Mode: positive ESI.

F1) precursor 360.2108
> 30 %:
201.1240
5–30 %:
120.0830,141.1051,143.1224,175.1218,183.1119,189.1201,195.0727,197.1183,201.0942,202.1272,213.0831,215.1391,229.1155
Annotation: [M+H]+ of C16H29N3O6; a weak lead is Asp-Leu-Ile, CCC(C)C(NC(=O)C(CC(C)C)NC(=O)C(N)CC(=O)O)C(=O)O or something close to it. Class: Polypeptides. This scan alone may not settle the call. Confidence 0.51. RT = 183 s.
Candidates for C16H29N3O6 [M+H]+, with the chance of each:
Asp-Ile-Ile, CCC(C)C(NC(=O)C(NC(=O)C(N)CC(=O)O)C(C)CC)C(=O)O: 0.10
Asp-Leu-Ile, CCC(C)C(NC(=O)C(CC(C)C)NC(=O)C(N)CC(=O)O)C(=O)O: 0.07
Asp-Leu-Leu, CC(C)CC(NC(=O)C(CC(C)C)NC(=O)C(N)CC(=O)O)C(=O)O: 0.07
Asp-Ile-Leu, CCC(C)C(NC(=O)C(N)CC(=O)O)C(=O)NC(CC(C)C)C(=O)O: 0.07
something else: 0.69
Fragment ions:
175.1218: C11H15N2+
183.1119: C9H15N2O2+
197.1183: C11H17O3+
201.1240: C9H17N2O3+
215.1391: C10H19N2O3+

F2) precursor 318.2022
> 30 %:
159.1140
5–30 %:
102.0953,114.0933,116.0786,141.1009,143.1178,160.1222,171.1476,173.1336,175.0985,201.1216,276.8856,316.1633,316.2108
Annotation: Ion formula probably C14H28N3O5+. Confidence 0.76. RT = 152 s.
Fragment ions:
141.1009: C7H13N2O+
143.1178: C7H15N2O+
159.1140: C7H15N2O2+
171.1476: C9H19N2O+
173.1336: C13H17+
201.1216: C9H17N2O3+

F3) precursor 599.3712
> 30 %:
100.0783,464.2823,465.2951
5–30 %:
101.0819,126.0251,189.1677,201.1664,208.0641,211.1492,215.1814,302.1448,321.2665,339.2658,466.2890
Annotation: Ion formula probably C31H55N2O7S+. Confidence 0.59. RT = 266 s.
Candidates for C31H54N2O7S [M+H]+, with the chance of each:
CC(CCC(=O)NCCS(=O)(=O)O)C1CCC2C3C(O)CC4CC(NC(=O)OC(C)(C)C)CCC4(C)C3CCC12C: 0.15
CC(CCC(=O)NCCS(=O)(=O)O)C1CCC2C3C(NC(=O)OC(C)(C)C)CC4CC(O)CCC4(C)C3CCC12C: 0.10
something else: 0.75
Fragment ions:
189.1677: C11H25S+
201.1664: C12H25S+
208.0641: C7H14NO4S+
215.1814: C13H27S+
464.2823: C26H42NO4S+

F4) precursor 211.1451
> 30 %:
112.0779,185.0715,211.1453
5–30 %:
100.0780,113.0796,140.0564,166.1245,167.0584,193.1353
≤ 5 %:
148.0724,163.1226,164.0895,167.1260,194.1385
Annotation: Ion formula probably C11H19N2O2+. This scan alone may not settle the call. Some main peaks are unassigned, so the spectrum may be mixed. RT = 151 s

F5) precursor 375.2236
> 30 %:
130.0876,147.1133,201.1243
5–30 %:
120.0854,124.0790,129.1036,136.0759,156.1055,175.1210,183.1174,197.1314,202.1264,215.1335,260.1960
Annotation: Ion formula probably C16H31N4O6+. Confidence 0.59. RT = 201 s.
Candidates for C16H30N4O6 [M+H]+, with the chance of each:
glutamylvalyllysine, CC(C)C(NC(=O)C(N)CCC(=O)O)C(=O)NC(CCCCN)C(=O)O: 0.05
aspartylisoleucyllysine, CCC(C)C(NC(=O)C(N)CC(=O)O)C(=O)NC(CCCCN)C(=O)O: 0.04
aspartylleucyllysine, CC(C)CC(NC(=O)C(N)CC(=O)O)C(=O)NC(CCCCN)C(=O)O: 0.04
something else: 0.87
Fragment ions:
136.0759: C8H10NO+
147.1133: C6H15N2O2+
175.1210: C11H15N2+
183.1174: C14H15+
201.1243: C9H17N2O3+
260.1960: C12H26N3O3+

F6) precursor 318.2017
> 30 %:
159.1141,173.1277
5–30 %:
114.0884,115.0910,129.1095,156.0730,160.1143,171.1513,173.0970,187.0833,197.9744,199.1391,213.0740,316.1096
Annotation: Ion C14H28N3O5+, likely [M+H]+ of C14H27N3O5; structure open. This scan alone may not settle the call. Confidence 0.72. RT = 125 s.
Fragment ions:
159.1141: C7H15N2O2+
173.0970: C12H13O+
173.1277: C8H17N2O2+

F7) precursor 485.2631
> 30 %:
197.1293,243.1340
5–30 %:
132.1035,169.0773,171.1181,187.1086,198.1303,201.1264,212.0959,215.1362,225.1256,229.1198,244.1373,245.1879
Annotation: Composition C22H37N4O8+; not identified further. This scan alone may not settle the call. Confidence 0.95. RT = 146 s.
Fragment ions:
169.0773: C11H9N2+
171.1181: C13H15+
187.1086: C8H15N2O3+
197.1293: C10H17N2O2+
201.1264: C14H17O+
243.1340: C11H19N2O4+

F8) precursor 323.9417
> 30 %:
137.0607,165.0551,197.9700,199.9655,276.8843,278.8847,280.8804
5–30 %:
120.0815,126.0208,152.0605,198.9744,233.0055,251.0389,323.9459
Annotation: Reads as inorganic or metal-containing ion. This scan alone may not settle the call. Confidence 0.78. RT = 79 s

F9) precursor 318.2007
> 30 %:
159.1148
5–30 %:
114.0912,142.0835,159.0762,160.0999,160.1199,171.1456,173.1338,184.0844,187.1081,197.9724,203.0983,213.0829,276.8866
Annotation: Ion formula probably C14H28N3O5+. This scan alone may not settle the call. Some main peaks are unassigned, so the spectrum may be mixed. RT = 115 s

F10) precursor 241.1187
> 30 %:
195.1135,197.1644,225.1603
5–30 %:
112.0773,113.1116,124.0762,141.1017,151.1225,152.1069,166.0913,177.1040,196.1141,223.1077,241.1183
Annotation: Precursor loses CH2O2 to 195.1135, CH2O2 + H2O to 177.1040, C5H7NO3 to 112.0773. No formula scored well. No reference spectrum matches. RT = 48 s

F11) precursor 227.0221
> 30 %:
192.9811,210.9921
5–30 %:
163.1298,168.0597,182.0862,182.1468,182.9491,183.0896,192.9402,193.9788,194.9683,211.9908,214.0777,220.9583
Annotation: Reads as inorganic or metal-containing ion. This scan alone may not settle the call. Confidence 0.78. RT = 144 s

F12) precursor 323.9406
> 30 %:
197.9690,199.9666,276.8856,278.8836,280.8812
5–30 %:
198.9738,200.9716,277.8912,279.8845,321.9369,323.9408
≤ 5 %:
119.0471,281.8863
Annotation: Reads as inorganic or metal-containing ion. Confidence 0.80. RT = 133 s

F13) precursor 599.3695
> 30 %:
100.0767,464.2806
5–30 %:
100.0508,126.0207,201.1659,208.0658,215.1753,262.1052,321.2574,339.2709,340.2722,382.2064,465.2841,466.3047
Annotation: Ion formula probably C31H55N2O7S+. Confidence 0.59. RT = 264 s.
Candidates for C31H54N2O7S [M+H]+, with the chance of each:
CC(CCC(=O)NCCS(=O)(=O)O)C1CCC2C3C(O)CC4CC(NC(=O)OC(C)(C)C)CCC4(C)C3CCC12C: 0.16
CC(CCC(=O)NCCS(=O)(=O)O)C1CCC2C3C(NC(=O)OC(C)(C)C)CC4CC(O)CCC4(C)C3CCC12C: 0.04
something else: 0.80
Fragment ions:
100.0767: C5H10NO+
126.0207: C2H8NO3S+
201.1659: C12H25S+
215.1753: C11H23N2O2+
262.1052: C14H16NO4+
382.2064: C20H32NO4S+
464.2806: C26H42NO4S+

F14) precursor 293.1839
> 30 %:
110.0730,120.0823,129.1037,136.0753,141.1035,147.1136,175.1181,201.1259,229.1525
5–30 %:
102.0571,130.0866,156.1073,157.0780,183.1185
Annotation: By mass alone: 141.1035 C7H13N2O+. No formula scored well. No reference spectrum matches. RT = 228 s

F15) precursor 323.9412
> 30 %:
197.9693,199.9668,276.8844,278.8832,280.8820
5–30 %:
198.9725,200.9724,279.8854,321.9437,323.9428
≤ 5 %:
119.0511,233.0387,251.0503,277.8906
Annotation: Reads as inorganic or metal-containing ion. Confidence 0.80. RT = 132 s

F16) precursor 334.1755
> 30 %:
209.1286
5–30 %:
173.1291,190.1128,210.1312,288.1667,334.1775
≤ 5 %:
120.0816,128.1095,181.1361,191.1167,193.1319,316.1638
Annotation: Ion C17H24N3O4+, likely [M+H]+ of C17H23N3O4; structure open. Confidence 0.71. RT = 168 s.
Fragment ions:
173.1291: C8H17N2O2+
209.1286: C11H17N2O2+
334.1775: C17H24N3O4+ precursor

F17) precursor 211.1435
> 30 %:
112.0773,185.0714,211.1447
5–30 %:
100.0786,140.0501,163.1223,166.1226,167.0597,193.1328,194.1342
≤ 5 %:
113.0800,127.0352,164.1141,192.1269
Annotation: Composition C11H19N2O2+; not identified further. This scan alone may not settle the call. Some main peaks are unassigned, so the spectrum may be mixed. RT = 150 s

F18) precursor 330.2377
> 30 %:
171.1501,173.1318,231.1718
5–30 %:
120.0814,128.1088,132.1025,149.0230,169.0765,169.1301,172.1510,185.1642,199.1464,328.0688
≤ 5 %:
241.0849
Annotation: [M+H]+ of C16H31N3O4; a weak lead is Val-Val-Ile, CCC(C)C(NC(=O)C(NC(=O)C(N)C(C)C)C(C)C)C(=O)O or something close to it. Confidence 0.50. RT = 163 s.
Candidates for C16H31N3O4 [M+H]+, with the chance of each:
Val-Val-Ile, CCC(C)C(NC(=O)C(NC(=O)C(N)C(C)C)C(C)C)C(=O)O: 0.40
Val-Val-Leu, CC(C)CC(NC(=O)C(NC(=O)C(N)C(C)C)C(C)C)C(=O)O: 0.04
COC(=O)C(NC(=O)C(NC(=O)C(N)C(C)C)C(C)C)C(C)C: 0.04
something else: 0.52
Fragment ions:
120.0814: C8H10N+
132.1025: C6H14NO2+
149.0230: C8H5O3+
169.0765: C11H9N2+
171.1501: C9H19N2O+
173.1318: C13H17+
185.1642: C10H21N2O+
199.1464: C15H19+
231.1718: C11H23N2O3+ (C5H9NO lost)

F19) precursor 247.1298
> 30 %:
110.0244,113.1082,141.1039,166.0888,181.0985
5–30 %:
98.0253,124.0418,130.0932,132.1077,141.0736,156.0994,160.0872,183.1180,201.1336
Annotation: Ion formula probably C10H19N2O5+. This scan alone may not settle the call. Some main peaks are unassigned, so the spectrum may be mixed. RT = 35 s

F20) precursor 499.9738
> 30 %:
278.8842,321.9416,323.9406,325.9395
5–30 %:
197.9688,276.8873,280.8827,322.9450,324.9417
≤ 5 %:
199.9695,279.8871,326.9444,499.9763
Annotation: Reads as inorganic or metal-containing ion. Confidence 0.80. RT = 35 s

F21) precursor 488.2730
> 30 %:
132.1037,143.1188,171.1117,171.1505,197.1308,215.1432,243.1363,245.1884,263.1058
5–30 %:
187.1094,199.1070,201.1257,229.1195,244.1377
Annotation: By mass alone: 171.1505 C9H19N2O+, 143.1188 C7H15N2O+. No formula scored well. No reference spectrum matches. RT = 144 s

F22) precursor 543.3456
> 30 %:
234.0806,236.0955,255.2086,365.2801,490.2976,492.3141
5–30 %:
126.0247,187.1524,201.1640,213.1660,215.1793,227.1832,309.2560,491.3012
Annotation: Ion C28H51N2O6S+, likely [M+NH4]+ of C28H47NO6S; structure open. Confidence 0.81. RT = 303 s.
Candidates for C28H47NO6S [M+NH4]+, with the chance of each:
CC(C=CC(C)C1CCC2C3C(O)CC4CC(O)CCC4(C)C3CCC12C)C(=O)NCCS(=O)(=O)O (in silico): 0.14
CC(CCC=CC(=O)NCCS(=O)(=O)O)C1CCC2C3C(O)CC4CC(O)CCC4(C)C3CCC12C: 0.06
something else: 0.80
Fragment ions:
187.1524: C11H23S+
201.1640: C15H21+
213.1660: C13H25S+
215.1793: C16H23+
227.1832: C14H27S+
234.0806: C9H16NO4S+
236.0955: C9H18NO4S+
309.2560: C18H33N2O2+
490.2976: C28H44NO4S+ (2 H2O + NH3 lost)

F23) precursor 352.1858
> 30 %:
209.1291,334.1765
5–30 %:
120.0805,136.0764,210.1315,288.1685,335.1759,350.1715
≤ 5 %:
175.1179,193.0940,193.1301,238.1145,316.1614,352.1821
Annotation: Ion formula probably C17H26N3O5+. Another ion of the same compound would help confirm this. Confidence 0.72. RT = 169 s.
Fragment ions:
120.0805: C8H10N+
136.0764: C8H10NO+
209.1291: C11H17N2O2+
288.1685: C16H22N3O2+ (CH2O2 + H2O lost)
334.1765: C17H24N3O4+ (H2O lost)
352.1821: C17H26N3O5+ precursor

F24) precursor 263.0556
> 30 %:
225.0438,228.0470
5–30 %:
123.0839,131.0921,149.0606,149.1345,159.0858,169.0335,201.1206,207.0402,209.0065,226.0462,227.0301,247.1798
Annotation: Reads as siloxane background ion. This scan alone may not settle the call. Confidence 0.93. RT = 282 s

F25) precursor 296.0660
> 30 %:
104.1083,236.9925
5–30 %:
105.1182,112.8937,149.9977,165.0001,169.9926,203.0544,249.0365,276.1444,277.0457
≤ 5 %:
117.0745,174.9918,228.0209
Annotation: [M+K]+ of C8H20NO6P, probably Glycero-3-phosphocholine, C[N+](C)(C)CCOP(=O)([O-])OCC(O)CO. This scan alone may not settle the call. Confidence 0.80. RT = 14 s.
Candidates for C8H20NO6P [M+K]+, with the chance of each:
Glycero-3-phosphocholine, C[N+](C)(C)CCOP(=O)([O-])OCC(O)CO: 0.80
something else: 0.20
Fragment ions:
104.1083: C5H14NO+ choline
174.9918: C4H9KO3P+
236.9925: C5H11KO6P+ (*CCOP(=O)([O-])OCC(O)CO)

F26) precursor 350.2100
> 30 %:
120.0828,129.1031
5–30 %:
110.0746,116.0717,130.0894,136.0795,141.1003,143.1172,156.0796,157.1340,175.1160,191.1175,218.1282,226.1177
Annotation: By mass alone: 129.1031 C6H13N2O+, 116.0717 C5H10NO2+. No formula scored well. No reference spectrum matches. RT = 234 s

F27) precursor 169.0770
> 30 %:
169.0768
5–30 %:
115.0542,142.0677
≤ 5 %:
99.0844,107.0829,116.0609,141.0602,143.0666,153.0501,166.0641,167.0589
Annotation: Ion C11H9N2+, likely [M+H]+ of C11H8N2; structure open. This scan alone may not settle the call. Confidence 0.87. RT = 178 s.
Candidates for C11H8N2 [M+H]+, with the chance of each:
Norharman, c1ccc2c(c1)[nH]c1cnccc12: 0.15
5-Carboline, c1ccc2c(c1)[nH]c1ccncc12: 0.05
Carboline, c1ccc2c(c1)[nH]c1ncccc12: 0.03
something else: 0.77
Fragment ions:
115.0542: C9H7+ (C2H2N2 lost)
169.0768: C11H9N2+ precursor

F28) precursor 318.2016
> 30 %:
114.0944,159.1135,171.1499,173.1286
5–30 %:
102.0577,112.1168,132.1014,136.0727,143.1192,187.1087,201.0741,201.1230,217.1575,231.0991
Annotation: Ion formula probably C14H28N3O5+. Confidence 0.80. RT = 148 s.
Candidates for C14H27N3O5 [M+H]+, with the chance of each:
Ser-Val-Ile, CCC(C)C(NC(=O)C(NC(=O)C(N)CO)C(C)C)C(=O)O: 0.08
Ser-Val-Leu, CC(C)CC(NC(=O)C(NC(=O)C(N)CO)C(C)C)C(=O)O: 0.05
something else: 0.87
Fragment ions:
132.1014: C6H14NO2+
143.1192: C7H15N2O+
159.1135: C7H15N2O2+
171.1499: C9H19N2O+
173.1286: C8H17N2O2+
187.1087: C8H15N2O3+
201.1230: C9H17N2O3+
231.0991: C9H15N2O5+ (C5H13N lost)

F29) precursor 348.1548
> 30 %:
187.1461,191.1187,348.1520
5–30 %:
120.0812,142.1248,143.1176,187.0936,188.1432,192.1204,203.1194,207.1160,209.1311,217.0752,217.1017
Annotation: By mass alone: 120.0812 C8H10N+. No formula scored well. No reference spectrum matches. RT = 172 s

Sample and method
Source given for the study: animalia
Instrument: maXis
Preparation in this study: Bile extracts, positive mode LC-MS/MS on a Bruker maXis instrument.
Method: positive mode LC-MS/MS, maXis
Material: bile
Title: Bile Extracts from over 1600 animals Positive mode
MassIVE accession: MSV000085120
